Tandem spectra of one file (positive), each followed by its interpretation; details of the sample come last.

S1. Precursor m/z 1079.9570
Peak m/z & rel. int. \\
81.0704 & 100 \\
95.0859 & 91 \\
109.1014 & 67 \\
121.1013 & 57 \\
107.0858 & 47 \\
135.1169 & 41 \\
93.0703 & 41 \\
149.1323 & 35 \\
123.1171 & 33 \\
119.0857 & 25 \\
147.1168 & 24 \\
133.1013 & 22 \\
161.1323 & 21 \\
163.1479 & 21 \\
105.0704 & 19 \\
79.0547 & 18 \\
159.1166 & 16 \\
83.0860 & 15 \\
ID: Fragments with one fitting formula: 135.1169 C10H15+, 133.1013 C10H13+, 123.1171 C9H15+, 121.1013 C9H13+, 119.0857 C9H11+, 109.1014 C8H13+, 107.0858 C8H11+, 105.0704 C8H9+, 95.0859 C7H11+, 93.0703 C7H9+, 83.0860 C6H11+, 81.0704 C6H9+, 79.0547 C6H7+. No formula scored well. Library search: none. tR 643 s.

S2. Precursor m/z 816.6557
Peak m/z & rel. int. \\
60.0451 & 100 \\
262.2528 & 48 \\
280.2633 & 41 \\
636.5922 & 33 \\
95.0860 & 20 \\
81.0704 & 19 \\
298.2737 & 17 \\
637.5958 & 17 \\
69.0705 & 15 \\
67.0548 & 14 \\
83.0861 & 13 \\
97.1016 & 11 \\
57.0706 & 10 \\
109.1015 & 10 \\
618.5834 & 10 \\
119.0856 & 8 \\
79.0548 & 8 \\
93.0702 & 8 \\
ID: Best ion formula, uncertain: C46H90NO10+. tR 617 s.
Annotated peaks: 637.5958 C44H77O2+; 618.5834 C40H76NO3+; 262.2528 C18H32N+; 119.0856 C9H11+; 109.1015 C8H13+; 97.1016 C7H13+; 95.0860 C7H11+; 93.0702 C7H9+; 83.0861 C6H11+; 81.0704 C6H9+; 79.0548 C6H7+; 69.0705 C5H9+; 67.0548 C5H7+; 60.0451 C2H6NO+; 57.0706 C4H9+

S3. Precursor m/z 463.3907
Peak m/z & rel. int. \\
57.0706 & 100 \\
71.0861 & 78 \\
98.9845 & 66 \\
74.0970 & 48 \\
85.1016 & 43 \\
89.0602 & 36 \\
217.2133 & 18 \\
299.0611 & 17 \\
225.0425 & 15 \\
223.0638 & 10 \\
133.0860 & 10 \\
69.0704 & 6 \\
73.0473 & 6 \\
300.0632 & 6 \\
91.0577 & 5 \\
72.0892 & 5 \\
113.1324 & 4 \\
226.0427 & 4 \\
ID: C26H56O4P+; most likely C26H55O4P as [M+H]+. No structure assigned. tR 595 s.
Ranked candidates for C26H55O4P [M+H]+: ditridecyl hydrogen phosphate, CCCCCCCCCCCCCOP(=O)(O)OCCCCCCCCCCCCC (29%); bis(11-methyldodecyl) hydrogen phosphate, CC(C)CCCCCCCCCCOP(=O)(O)OCCCCCCCCCCC(C)C (6%); other (65%)
Annotated peaks: 113.1324 C8H17+; 98.9845 H4O4P+; 85.1016 C6H13+; 71.0861 C5H11+; 69.0704 C5H9+; 57.0706 C4H9+

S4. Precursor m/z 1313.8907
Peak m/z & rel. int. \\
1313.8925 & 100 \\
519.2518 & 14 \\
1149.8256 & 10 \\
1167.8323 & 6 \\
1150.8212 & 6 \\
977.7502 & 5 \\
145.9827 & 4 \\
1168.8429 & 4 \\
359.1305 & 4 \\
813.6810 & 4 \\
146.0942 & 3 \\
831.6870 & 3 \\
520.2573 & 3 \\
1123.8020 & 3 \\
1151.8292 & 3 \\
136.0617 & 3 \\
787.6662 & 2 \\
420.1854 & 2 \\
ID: Fragments with one fitting formula: 136.0617 C5H6N5+. Possible markers: 136.0617 (protonated adenine). No formula scored well. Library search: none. tR 616 s.

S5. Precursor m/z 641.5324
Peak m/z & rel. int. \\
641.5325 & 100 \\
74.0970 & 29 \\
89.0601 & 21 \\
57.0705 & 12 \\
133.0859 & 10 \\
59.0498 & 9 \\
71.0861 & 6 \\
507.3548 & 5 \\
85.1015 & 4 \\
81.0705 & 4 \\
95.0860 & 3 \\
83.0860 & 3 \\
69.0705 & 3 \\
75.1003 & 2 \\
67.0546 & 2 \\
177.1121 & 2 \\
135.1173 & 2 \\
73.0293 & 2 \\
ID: Best ion formula, uncertain: C36H74NaO7+. This ion alone may not settle the call. tR 626 s.
Annotated peaks: 641.5325 precursor; 135.1173 C10H15+; 95.0860 C7H11+; 85.1015 C6H13+; 83.0860 C6H11+; 81.0705 C6H9+; 73.0293 C3H5O2+; 71.0861 C5H11+; 69.0705 C5H9+; 67.0546 C5H7+; 59.0498 C3H7O+; 57.0705 C4H9+

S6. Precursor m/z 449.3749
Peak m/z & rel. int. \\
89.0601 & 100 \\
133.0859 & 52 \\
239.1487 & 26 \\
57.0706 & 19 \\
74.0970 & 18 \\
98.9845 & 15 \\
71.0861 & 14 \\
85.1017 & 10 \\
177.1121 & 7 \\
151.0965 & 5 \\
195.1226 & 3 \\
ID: Fragments with one fitting formula: 133.0859 C6H13O3+, 89.0601 C4H9O2+, 85.1017 C6H13+, 74.0970 C4H12N+, 71.0861 C5H11+. Possible markers: 133.0859 (polyethylene glycol unit), 89.0601 (polyethylene glycol unit). No formula scored well. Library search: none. tR 607 s.

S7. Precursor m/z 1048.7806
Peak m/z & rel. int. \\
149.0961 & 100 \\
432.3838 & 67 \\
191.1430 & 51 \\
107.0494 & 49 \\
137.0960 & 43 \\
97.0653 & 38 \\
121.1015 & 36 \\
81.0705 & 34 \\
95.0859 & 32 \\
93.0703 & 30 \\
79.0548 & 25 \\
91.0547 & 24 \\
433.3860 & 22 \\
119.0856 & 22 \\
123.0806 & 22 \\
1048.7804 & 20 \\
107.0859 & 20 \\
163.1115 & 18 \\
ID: Fragments with one fitting formula: 149.0961 C10H13O+, 123.0806 C8H11O+, 121.1015 C9H13+, 119.0856 C9H11+, 107.0859 C8H11+, 107.0494 C7H7O+, 97.0653 C6H9O+, 95.0859 C7H11+, 93.0703 C7H9+, 91.0547 C7H7+, 81.0705 C6H9+, 79.0548 C6H7+. Possible markers: 91.0547 (benzyl or tropylium). No formula scored well. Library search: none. tR 612 s.

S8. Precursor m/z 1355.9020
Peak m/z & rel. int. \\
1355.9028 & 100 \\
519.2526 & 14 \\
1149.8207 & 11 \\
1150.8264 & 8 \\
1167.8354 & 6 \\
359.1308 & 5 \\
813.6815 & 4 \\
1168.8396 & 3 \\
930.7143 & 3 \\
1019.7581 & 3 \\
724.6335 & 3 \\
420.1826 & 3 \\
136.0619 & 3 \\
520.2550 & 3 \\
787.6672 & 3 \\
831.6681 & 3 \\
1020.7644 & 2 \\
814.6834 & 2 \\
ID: Fragments with one fitting formula: 136.0619 C5H6N5+. Possible markers: 136.0619 (protonated adenine). No formula scored well. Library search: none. tR 603 s.

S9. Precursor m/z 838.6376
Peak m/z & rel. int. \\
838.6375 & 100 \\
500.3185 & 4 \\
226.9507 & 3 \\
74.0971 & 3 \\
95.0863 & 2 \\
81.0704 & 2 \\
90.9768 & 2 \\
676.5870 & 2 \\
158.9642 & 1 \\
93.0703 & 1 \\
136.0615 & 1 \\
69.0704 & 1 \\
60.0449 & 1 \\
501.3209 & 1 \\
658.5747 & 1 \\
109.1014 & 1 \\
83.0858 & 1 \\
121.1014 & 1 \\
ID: Best ion formula, uncertain: C46H89NNaO10+. This ion alone may not settle the call. tR 616 s.
Annotated peaks: 838.6375 precursor; 676.5870 C40H79NNaO5+; 658.5747 C40H77NNaO4+; 136.0615 C4H10NO4+; 121.1014 C9H13+; 109.1014 C8H13+; 95.0863 C7H11+; 93.0703 C7H9+; 83.0858 C6H11+; 81.0704 C6H9+; 74.0971 C4H12N+; 69.0704 C5H9+; 60.0449 C2H6NO+

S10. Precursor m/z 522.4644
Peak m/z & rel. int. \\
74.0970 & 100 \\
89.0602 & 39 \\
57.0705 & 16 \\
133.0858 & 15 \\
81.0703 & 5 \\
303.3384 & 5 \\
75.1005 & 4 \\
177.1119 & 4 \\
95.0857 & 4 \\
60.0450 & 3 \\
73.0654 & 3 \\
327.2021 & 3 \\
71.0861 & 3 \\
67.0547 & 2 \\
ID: Fragments with one fitting formula: 89.0602 C4H9O2+, 74.0970 C4H12N+, 57.0705 C4H9+. Possible markers: 89.0602 (polyethylene glycol unit). No formula scored well. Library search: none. tR 588 s.

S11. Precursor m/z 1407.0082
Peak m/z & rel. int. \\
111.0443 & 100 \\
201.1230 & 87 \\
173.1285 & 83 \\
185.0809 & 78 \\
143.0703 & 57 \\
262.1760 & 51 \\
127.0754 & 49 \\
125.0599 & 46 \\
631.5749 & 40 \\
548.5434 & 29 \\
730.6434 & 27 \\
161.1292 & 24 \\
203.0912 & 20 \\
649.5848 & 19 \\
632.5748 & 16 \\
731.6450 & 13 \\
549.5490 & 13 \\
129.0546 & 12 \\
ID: Fragments with one fitting formula: 173.1285 C8H17N2O2+, 161.1292 C7H17N2O2+, 129.0546 C6H9O3+, 127.0754 C7H11O2+, 125.0599 C7H9O2+, 111.0443 C6H7O2+. No formula scored well. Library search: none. tR 642 s.

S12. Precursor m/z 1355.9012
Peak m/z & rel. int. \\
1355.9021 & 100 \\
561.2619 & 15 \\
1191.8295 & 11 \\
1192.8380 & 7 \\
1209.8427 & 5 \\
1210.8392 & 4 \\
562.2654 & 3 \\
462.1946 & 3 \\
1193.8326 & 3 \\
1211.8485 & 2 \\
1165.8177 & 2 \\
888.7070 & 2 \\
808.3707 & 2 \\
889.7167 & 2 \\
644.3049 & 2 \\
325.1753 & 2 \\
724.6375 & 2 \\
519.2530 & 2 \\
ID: No formula scored well. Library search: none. tR 641 s.

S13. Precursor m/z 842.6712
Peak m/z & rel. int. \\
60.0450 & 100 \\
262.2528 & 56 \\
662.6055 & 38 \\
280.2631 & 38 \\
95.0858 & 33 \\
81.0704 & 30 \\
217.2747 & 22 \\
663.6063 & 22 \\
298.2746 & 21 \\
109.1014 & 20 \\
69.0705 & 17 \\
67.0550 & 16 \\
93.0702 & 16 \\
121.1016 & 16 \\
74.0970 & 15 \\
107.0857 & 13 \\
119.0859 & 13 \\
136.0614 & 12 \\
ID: A weak lead: HexCer 42:2;O4, C48H91NO10, [M+H]+. tR 610 s.
Annotated peaks: 298.2746 C18H36NO2+; 262.2528 C18H32N+; 136.0614 C4H10NO4+; 121.1016 C9H13+; 119.0859 C9H11+; 109.1014 C8H13+; 107.0857 C8H11+; 95.0858 C7H11+; 93.0702 C7H9+; 81.0704 C6H9+; 74.0970 C4H12N+; 69.0705 C5H9+; 67.0550 C5H7+; 60.0450 C2H6NO+

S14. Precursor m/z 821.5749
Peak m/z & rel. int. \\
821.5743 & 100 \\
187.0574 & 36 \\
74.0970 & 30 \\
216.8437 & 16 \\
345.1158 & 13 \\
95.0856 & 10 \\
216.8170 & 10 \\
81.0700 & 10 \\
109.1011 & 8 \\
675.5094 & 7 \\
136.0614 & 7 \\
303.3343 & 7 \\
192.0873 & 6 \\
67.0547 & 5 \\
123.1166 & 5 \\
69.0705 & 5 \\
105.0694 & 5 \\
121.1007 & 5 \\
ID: Fragments with one fitting formula: 109.1011 C8H13+, 95.0856 C7H11+, 81.0700 C6H9+, 74.0970 C4H12N+, 69.0705 C5H9+, 67.0547 C5H7+. No formula scored well. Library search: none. tR 623 s.

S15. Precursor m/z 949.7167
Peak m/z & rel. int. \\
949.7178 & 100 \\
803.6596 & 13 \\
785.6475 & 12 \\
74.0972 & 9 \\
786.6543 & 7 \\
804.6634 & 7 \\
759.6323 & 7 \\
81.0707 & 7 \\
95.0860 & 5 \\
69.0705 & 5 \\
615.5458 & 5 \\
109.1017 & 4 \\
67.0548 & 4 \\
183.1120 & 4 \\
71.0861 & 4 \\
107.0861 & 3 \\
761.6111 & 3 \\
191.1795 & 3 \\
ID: Fragments with one fitting formula: 109.1017 C8H13+, 107.0861 C8H11+, 95.0860 C7H11+, 71.0861 C5H11+, 69.0705 C5H9+, 67.0548 C5H7+. No formula scored well. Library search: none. tR 622 s.

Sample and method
Instrument: Q Exactive HF
Run type: blank
Title: Tuebingen Forest Soil Meta-Metabolome
Keywords: Soil, Meta-Metabolome
